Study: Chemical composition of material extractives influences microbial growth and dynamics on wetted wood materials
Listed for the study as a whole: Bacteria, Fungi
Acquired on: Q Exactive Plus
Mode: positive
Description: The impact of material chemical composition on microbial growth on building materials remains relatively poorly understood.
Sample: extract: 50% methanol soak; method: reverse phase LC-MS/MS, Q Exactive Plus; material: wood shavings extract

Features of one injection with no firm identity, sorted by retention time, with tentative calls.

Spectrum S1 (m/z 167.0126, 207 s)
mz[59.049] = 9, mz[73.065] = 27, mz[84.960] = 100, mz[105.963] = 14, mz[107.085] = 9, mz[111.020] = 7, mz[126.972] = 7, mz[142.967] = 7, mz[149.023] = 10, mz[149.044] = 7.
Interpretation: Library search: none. No confident formula. Low-mass fragments fit 59.049 C3H7O+.

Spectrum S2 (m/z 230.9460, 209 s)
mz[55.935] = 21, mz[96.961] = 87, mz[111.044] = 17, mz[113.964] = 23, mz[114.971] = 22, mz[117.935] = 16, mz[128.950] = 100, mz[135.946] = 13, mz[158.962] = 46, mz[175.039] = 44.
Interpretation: Likely inorganic or metal-containing ion. (p = 0.80)

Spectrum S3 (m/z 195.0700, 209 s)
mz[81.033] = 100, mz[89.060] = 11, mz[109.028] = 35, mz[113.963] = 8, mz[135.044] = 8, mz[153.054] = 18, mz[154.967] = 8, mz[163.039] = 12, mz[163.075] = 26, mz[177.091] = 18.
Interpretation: Best ion formula, uncertain: C7H15O4S+. The call may need more than this one scan. (p = 0.68).
Assigned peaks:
- 109.028 C6H5O2+ loss of CH10O2S
- 89.060 C4H9O2+
- 81.033 C5H5O+
